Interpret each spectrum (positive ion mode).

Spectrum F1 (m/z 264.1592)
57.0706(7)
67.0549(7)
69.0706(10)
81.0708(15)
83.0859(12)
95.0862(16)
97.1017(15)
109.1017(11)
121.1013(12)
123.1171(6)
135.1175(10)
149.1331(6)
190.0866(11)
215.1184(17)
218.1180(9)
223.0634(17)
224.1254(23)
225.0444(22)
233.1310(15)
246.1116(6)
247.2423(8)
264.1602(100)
The ion is C15H22NO3+. (p = 0.93). RT = 12.6 min.
Assigned peaks: 264.1602 precursor; 218.1180 C13H16NO2+; 190.0866 C11H12NO2+; 149.1331 C11H17+; 135.1175 C10H15+; 123.1171 C9H15+; 121.1013 C9H13+; 109.1017 C8H13+; 97.1017 C7H13+; 95.0862 C7H11+; 83.0859 C6H11+; 81.0708 C6H9+; 69.0706 C5H9+; 67.0549 C5H7+; 57.0706 C4H9+

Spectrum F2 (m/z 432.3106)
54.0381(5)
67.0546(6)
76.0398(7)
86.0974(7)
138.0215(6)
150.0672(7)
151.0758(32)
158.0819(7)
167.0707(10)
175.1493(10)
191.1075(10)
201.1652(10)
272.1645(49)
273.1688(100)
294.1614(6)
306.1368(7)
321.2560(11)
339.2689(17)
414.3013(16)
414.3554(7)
Best ion formula, uncertain: C26H42NO4+. RT = 12.6 min

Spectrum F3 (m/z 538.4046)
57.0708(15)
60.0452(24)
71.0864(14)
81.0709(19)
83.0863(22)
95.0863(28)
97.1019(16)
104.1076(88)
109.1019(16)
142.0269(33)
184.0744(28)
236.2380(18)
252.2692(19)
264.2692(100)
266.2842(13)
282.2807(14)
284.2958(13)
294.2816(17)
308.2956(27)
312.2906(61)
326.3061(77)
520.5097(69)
Small ions: 109.1019 C8H13+, 104.1076 C5H14NO+, 97.1019 C7H13+, 95.0863 C7H11+, 83.0863 C6H11+, 71.0864 C5H11+, 60.0452 C2H6NO+. Commonly read as 104.1076 (choline), though other structures fit. No formula scored well. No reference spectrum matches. RT = 12.6 min

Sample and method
Source given for the study: cereal vinegar sediment (food)
MS platform: Q Exactive HF-X
This injection: material: cereal vinegar sediment; method: positive mode, HSS T3, Q Exactive HF-X; extract: 80% methanol
Study: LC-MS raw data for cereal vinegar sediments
